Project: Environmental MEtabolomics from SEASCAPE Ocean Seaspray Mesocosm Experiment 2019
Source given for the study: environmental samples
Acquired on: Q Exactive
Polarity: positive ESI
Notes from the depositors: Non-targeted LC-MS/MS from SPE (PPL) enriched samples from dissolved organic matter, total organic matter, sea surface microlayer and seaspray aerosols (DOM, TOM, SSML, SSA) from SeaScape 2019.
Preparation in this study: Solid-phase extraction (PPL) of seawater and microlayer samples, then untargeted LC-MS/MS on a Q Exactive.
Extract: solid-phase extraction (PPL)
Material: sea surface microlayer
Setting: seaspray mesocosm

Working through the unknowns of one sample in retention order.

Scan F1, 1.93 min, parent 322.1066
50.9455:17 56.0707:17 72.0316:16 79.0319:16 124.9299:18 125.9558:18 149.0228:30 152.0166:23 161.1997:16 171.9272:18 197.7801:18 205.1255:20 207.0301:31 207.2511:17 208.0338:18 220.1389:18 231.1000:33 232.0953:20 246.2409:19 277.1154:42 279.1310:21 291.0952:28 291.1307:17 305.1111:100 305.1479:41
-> Probably not a sample metabolite as such: iron adduct ion, FeC12H26O6+. This scan alone may not settle the call.

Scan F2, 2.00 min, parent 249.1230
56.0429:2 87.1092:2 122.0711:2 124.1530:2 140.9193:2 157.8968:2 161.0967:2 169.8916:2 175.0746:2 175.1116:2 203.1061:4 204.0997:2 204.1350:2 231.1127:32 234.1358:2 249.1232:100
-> C13H17N2O3+; most likely C13H16N2O3 as [M+H]+. No structure assigned.
Peak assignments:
  161.0967 = C11H13O+ loss of C2H4N2O2
  175.0746 = C11H11O2+ loss of C2H6N2O
  175.1116 = C12H15O+ loss of CH2N2O2
  231.1127 = C13H15N2O2+ loss of H2O
  249.1232 = C13H17N2O3+ precursor

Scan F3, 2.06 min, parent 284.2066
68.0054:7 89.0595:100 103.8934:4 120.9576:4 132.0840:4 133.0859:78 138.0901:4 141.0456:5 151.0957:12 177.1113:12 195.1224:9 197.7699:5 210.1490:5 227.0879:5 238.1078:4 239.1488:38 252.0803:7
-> [M+NH4]+ of C12H26O6; best candidate, uncertain: 3,6,9,12,15-Pentaoxaheptadecan-1-ol, CCOCCOCCOCCOCCOCCO.
Possible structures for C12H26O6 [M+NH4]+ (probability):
  3,6,9,12,15-Pentaoxaheptadecan-1-ol, CCOCCOCCOCCOCCOCCO 0.53
  none of these 0.47
Peak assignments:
  89.0595 = C4H9O2+
  133.0859 = C6H13O3+
  151.0957 = C6H15O4+
  195.1224 = C8H19O5+ loss of C4H11NO
  239.1488 = C10H23O6+ loss of C2H7N

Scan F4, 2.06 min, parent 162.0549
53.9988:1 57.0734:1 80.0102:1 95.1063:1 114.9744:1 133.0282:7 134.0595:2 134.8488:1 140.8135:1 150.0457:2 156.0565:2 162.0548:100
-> C9H8NO2+; most likely C9H7NO2 as [M+H]+. No structure assigned.
Possible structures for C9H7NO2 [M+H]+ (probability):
  3-(2H-pyran-2-yl)pyrrol-2-one, O=C1N=CC=C1C1C=CC=CO1 0.20
  3-prop-2-ynyl-3-azabicyclo[3.2.0]hept-6-ene-2,4-dione, C#CCN1C(=O)C2C=CC2C1=O 0.05
  1,5-dihydroisoquinoline-4,6-dione, O=C1C=CC2=C(C1)C(=O)C=NC2 0.04
  7-Methylisatin, Cc1cccc2c1NC(=O)C2=O 0.03
  none of these 0.68
Peak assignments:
  133.0282 = C8H5O2+ loss of CH3N
  134.0595 = C8H8NO+ loss of CO
  162.0548 = C9H8NO2+ precursor

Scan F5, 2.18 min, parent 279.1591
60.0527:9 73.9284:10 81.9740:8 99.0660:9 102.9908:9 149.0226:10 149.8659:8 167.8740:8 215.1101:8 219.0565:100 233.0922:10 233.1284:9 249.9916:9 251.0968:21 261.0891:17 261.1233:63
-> Best ion formula, uncertain: C16H23O4+. This scan alone may not settle the call.

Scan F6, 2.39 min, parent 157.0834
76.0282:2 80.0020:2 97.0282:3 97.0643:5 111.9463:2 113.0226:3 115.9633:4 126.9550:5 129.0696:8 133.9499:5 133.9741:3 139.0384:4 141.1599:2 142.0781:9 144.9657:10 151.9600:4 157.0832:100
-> Fragments with one fitting formula: 113.0226 C5H5O3+, 97.0643 C6H9O+, 97.0282 C5H5O2+. No confident formula. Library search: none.

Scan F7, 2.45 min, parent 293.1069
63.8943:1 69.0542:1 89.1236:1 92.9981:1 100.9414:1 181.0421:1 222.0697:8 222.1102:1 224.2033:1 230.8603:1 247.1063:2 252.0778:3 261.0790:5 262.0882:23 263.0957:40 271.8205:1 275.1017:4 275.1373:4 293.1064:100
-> Losses from the precursor: CH2O to 263.0957. Formula candidates: C13H17N4O2S+, score 0.21. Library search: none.

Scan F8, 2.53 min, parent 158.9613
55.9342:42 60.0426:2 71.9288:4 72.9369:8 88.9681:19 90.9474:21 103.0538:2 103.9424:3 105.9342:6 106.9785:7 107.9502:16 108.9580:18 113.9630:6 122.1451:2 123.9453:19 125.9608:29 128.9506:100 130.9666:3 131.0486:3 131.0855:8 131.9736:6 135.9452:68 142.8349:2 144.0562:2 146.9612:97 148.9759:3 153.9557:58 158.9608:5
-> Likely inorganic or metal-containing ion.

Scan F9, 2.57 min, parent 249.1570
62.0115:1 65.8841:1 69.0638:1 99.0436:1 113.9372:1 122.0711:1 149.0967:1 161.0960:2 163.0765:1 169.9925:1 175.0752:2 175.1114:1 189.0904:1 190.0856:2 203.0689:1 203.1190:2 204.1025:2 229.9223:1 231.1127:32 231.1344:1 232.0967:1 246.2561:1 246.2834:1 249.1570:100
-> The ion is C12H22N2NaO2+. Another ion of the same compound would help confirm this.

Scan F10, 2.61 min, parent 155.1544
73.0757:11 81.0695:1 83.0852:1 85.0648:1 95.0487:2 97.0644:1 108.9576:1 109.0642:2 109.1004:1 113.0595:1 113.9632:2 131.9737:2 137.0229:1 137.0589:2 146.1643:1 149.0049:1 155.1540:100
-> C9H19N2+; most likely C9H18N2 as [M+H]+. No structure assigned.
Peak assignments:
  73.0757 = C3H9N2+ loss of C6H10
  81.0695 = C6H9+ loss of C3H10N2
  83.0852 = C6H11+ loss of C3H8N2
  109.1004 = C8H13+ loss of CH6N2
  155.1540 = C9H19N2+ precursor

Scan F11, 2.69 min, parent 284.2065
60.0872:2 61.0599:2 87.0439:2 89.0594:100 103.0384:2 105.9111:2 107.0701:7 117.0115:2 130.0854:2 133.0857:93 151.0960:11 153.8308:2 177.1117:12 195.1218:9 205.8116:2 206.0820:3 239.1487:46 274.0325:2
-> [M+NH4]+ of C12H26O6; best candidate, uncertain: 3,6,9,12,15-Pentaoxaheptadecan-1-ol, CCOCCOCCOCCOCCOCCO. Likely class: Organooxygen compounds.
Possible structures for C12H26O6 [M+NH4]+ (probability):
  3,6,9,12,15-Pentaoxaheptadecan-1-ol, CCOCCOCCOCCOCCOCCO 0.54
  none of these 0.46
Peak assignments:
  89.0594 = C4H9O2+
  107.0701 = C4H11O3+
  133.0857 = C6H13O3+
  151.0960 = C6H15O4+
  195.1218 = C8H19O5+ loss of C4H11NO
  239.1487 = C10H23O6+ loss of C2H7N

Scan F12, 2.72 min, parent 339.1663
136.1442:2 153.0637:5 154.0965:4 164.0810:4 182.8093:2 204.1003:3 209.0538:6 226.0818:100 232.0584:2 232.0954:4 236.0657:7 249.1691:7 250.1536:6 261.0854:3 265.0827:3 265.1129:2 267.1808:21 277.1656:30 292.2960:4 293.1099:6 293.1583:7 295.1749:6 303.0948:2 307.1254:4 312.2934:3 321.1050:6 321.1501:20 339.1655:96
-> Best ion formula, uncertain: C15H23N4O5+. This spectrum alone may not be enough to confirm it.
Peak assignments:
  226.0818 = C9H12N3O4+
  236.0657 = C10H10N3O4+
  250.1536 = C13H20N3O2+ loss of C2H3NO3
  267.1808 = C13H23N4O2+ loss of C2O3
  277.1656 = C14H21N4O2+ loss of CH2O3
  295.1749 = C14H23N4O3+ loss of CO2
  339.1655 = C15H23N4O5+ precursor

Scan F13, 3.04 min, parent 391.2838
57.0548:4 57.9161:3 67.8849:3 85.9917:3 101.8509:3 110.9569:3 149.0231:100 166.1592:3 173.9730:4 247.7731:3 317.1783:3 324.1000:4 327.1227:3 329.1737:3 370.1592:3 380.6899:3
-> [M+H]+ of C24H38O4; a weak lead is Diisooctyl phthalate, CC(C)CCCCCOC(=O)c1ccccc1C(=O)OCCCCCC(C)C or something close to it.
Possible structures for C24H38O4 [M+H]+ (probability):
  Dioctyl Phthalate, CCCCCCCCOC(=O)c1ccccc1C(=O)OCCCCCCCC 0.07
  Diisooctyl phthalate, CC(C)CCCCCOC(=O)c1ccccc1C(=O)OCCCCCC(C)C 0.06
  none of these 0.87
Peak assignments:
  149.0231 = C8H5O3+

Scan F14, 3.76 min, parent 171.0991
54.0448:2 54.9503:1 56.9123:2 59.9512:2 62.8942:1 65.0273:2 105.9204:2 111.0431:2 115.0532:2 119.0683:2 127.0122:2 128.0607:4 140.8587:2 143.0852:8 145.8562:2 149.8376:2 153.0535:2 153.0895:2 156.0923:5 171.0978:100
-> Losses from the precursor: H2O to 153.0895. No confident formula. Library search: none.

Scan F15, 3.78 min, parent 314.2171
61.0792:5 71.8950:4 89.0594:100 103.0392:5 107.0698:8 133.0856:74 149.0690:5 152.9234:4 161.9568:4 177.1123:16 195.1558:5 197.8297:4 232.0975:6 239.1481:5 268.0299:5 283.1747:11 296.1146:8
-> C13H32NO7+; most likely C13H28O7 as [M+NH4]+. No structure assigned.
Possible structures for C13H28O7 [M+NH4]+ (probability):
  hexaethylene glycol monomethyl ether, COCCOCCOCCOCCOCCOCCO 0.46
  none of these 0.54
Peak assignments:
  89.0594 = C4H9O2+
  103.0392 = C4H7O3+
  107.0698 = C4H11O3+
  133.0856 = C6H13O3+
  239.1481 = C10H23O6+ loss of C3H9NO
  283.1747 = C12H27O7+ loss of CH5N

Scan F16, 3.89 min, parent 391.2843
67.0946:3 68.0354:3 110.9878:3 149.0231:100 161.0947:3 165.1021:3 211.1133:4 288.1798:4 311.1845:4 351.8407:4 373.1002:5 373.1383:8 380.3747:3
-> [M+H]+ of C24H38O4; a weak lead is Dioctyl Phthalate, CCCCCCCCOC(=O)c1ccccc1C(=O)OCCCCCCCC or something close to it.
Possible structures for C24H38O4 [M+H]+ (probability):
  Dioctyl Phthalate, CCCCCCCCOC(=O)c1ccccc1C(=O)OCCCCCCCC 0.06
  Diisooctyl phthalate, CC(C)CCCCCOC(=O)c1ccccc1C(=O)OCCCCCC(C)C 0.05
  none of these 0.89
Peak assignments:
  149.0231 = C8H5O3+

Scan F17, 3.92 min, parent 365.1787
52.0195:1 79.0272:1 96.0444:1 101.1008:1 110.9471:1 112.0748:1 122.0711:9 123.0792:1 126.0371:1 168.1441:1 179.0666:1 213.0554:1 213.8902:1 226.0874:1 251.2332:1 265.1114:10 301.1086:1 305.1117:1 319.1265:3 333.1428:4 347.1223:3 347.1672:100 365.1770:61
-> Losses from the precursor: H2O to 347.1672. Fragments with one fitting formula: 122.0711 C6H8N3+. No confident formula. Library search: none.

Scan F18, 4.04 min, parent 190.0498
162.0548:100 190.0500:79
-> C10H8NO3+; most likely C10H7NO3 as [M+H]+. No structure assigned. This scan alone may not settle the call.
Possible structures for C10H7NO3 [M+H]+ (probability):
  Kynurenic acid, O=C(O)c1cc(=O)c2ccccc2[nH]1 0.32
  8-hydroxy-2-quinolinecarboxylic acid, O=C(O)c1ccc2cccc(O)c2n1 0.03
  none of these 0.65
Peak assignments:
  162.0548 = C9H8NO2+ loss of CO
  190.0500 = C10H8NO3+ precursor

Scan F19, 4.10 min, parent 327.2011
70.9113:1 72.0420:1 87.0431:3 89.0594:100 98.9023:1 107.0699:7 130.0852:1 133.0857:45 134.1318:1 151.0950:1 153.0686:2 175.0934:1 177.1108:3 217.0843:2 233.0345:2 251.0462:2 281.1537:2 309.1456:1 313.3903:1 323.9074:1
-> [M+H]+ of C14H30O8; best candidate, uncertain: heptaethylene glycol, OCCOCCOCCOCCOCCOCCOCCO.
Possible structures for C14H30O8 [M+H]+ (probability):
  heptaethylene glycol, OCCOCCOCCOCCOCCOCCOCCO 0.57
  none of these 0.43
Peak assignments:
  89.0594 = C4H9O2+
  107.0699 = C4H11O3+
  133.0857 = C6H13O3+
